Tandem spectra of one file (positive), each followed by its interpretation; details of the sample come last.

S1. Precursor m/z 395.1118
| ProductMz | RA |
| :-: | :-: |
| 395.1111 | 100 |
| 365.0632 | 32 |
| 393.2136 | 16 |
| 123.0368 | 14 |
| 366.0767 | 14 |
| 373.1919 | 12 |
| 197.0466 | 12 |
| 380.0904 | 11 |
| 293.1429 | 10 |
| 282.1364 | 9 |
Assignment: Tentative composition C20H20NaO7+. This scan alone may not settle the call. Retention time: 305 s.

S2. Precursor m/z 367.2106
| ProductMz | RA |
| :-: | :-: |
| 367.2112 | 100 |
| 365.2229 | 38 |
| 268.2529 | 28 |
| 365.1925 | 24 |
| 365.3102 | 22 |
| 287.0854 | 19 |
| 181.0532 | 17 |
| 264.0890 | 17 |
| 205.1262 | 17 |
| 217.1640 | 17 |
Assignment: Tentative composition C18H32NaO6+. Another ion of the same compound would help confirm this. Some main peaks are unassigned, so the spectrum may be mixed. Retention time: 314 s.

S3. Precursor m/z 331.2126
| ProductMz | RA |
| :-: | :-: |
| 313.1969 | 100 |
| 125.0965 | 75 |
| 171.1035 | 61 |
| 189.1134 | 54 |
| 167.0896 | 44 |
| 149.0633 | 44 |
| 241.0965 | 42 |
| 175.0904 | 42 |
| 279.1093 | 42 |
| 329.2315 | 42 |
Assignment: Tentative composition C17H31O6+. This scan alone may not settle the call. Some main peaks are unassigned, so the spectrum may be mixed. Retention time: 289 s.

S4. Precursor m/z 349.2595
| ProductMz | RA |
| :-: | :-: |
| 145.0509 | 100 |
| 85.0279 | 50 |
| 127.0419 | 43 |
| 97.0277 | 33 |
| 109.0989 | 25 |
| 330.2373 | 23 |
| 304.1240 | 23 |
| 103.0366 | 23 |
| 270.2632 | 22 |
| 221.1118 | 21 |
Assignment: Tentative composition C18H37O6+. Some main peaks are unassigned, so the spectrum may be mixed. Retention time: 314 s.

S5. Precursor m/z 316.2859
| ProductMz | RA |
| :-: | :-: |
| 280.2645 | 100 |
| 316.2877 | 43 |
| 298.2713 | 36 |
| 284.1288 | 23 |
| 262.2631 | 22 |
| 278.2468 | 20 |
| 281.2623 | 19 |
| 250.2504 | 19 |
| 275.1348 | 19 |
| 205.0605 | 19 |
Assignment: Tentative composition C18H38NO3+. Some main peaks are unassigned, so the spectrum may be mixed. Retention time: 291 s.

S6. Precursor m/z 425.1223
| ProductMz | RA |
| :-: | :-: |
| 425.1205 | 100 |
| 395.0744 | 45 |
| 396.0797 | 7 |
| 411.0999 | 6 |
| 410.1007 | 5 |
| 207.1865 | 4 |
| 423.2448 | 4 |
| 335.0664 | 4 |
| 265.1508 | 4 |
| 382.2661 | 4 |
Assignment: Tentative composition C21H22NaO8+. Retention time: 287 s.
Peaks: 395.0744 = C19H16NaO8+ | 411.0999 = C20H20NaO8+ | 425.1205 = C21H22NaO8+ precursor

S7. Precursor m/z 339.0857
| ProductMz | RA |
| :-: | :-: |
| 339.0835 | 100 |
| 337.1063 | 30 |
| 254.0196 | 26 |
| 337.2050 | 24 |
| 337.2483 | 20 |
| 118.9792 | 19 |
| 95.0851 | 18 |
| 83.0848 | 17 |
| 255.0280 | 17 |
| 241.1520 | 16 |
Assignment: Tentative composition C17H16NaO6+. This scan alone may not settle the call. Some main peaks are unassigned, so the spectrum may be mixed. Retention time: 283 s.

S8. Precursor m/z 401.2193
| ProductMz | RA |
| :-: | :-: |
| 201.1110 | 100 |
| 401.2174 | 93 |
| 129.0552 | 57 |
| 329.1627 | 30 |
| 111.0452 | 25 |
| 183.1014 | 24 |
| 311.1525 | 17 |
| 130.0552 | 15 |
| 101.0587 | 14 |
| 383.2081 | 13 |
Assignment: Tentative composition C20H33O8+. Retention time: 308 s.
Peaks: 101.0587 = C5H9O2+ | 111.0452 = C6H7O2+ | 129.0552 = C6H9O3+ | 183.1014 = C10H15O3+ | 201.1110 = C10H17O4+ | 329.1627 = C16H25O7+ | 383.2081 = C20H31O7+ | 401.2174 = C20H33O8+ precursor

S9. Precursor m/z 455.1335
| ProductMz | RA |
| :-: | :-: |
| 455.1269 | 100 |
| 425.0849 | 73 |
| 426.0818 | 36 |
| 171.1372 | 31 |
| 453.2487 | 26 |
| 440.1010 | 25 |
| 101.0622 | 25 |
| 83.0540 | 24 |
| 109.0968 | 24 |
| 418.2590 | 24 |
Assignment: Tentative composition C22H24NaO9+. Another ion of the same compound would help confirm this. Some main peaks are unassigned, so the spectrum may be mixed. Retention time: 297 s.

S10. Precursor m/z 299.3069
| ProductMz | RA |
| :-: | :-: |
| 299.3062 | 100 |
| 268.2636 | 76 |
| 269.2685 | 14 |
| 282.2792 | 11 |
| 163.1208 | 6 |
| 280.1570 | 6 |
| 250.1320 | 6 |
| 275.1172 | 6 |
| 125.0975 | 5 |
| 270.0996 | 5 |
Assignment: Tentative composition C18H39N2O+. This scan alone may not settle the call. Retention time: 314 s.
Peaks: 125.0975 = C8H13O+ | 268.2636 = C17H34NO+ | 282.2792 = C18H36NO+ | 299.3062 = C18H39N2O+ precursor

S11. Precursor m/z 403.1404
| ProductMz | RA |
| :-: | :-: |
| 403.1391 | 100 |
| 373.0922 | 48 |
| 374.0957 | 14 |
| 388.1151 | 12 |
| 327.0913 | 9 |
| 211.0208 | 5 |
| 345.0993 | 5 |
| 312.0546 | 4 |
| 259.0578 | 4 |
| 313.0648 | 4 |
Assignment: Tentatively Nobiletin, COc1ccc(-c2cc(=O)c3c(OC)c(OC)c(OC)c(OC)c3o2)cc1OC or a related isomer (C21H22O8, [M+H]+). Likely class: Flavonoids. Retention time: 288 s.
Peaks: 259.0578 = C14H11O5+ | 345.0993 = C18H17O7+ | 373.0922 = C19H17O8+
Structure candidates for C21H22O8 [M+H]+, most likely first: Nobiletin, COc1ccc(-c2cc(=O)c3c(OC)c(OC)c(OC)c(OC)c3o2)cc1OC, p=24% | COc1ccc(OC)c(-c2cc(=O)c3c(OC)c(OC)c(OC)c(OC)c3o2)c1, p=8% | 2-(2,4-dimethoxyphenyl)-5,6,7,8-tetramethoxychromen-4-one, COc1ccc(-c2cc(=O)c3c(OC)c(OC)c(OC)c(OC)c3o2)c(OC)c1, p=3% | something else, p=65%

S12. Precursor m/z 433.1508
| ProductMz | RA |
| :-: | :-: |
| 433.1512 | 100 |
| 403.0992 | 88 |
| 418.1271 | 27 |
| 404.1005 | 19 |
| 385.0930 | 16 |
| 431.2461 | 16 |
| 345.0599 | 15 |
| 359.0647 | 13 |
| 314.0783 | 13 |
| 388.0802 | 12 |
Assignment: Tentative composition C22H25O9+. This scan alone may not settle the call. Retention time: 295 s.
Peaks: 345.0599 = C17H13O8+ | 385.0930 = C20H17O8+ | 403.0992 = C20H19O9+ | 433.1512 = C22H25O9+ precursor

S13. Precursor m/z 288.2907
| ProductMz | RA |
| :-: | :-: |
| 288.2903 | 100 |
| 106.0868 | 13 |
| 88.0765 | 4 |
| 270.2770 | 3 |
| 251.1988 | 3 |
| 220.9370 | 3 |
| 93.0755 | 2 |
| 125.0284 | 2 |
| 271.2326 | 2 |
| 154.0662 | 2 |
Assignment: Tentative composition C17H38NO2+. Retention time: 291 s.

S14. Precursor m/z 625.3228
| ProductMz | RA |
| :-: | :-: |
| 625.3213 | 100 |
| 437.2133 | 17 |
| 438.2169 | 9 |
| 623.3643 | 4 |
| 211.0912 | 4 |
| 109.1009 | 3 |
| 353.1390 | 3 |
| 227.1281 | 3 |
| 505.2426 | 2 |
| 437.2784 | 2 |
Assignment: Tentative composition C30H50NaO12+. Retention time: 318 s.
Peaks: 109.1009 = C8H13+ | 227.1281 = C12H19O4+ | 353.1390 = C12H26NaO10+ | 437.2784 = C21H41O9+ | 625.3213 = C30H50NaO12+ precursor

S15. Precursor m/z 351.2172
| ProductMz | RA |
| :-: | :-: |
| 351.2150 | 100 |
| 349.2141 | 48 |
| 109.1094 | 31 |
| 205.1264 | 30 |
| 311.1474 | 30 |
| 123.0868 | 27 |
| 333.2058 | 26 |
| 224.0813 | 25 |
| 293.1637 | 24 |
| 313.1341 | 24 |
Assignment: Tentative composition C20H31O5+. Some main peaks are unassigned, so the spectrum may be mixed. Retention time: 302 s.

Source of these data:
Organism or sample type: Homo sapiens
Instrument: maXis
Run details: time: 4 months after first collection (Time2); extract: ethanol-water (1:1); method: maXis Impact, ESI positive; material: phone surface swab
Dataset: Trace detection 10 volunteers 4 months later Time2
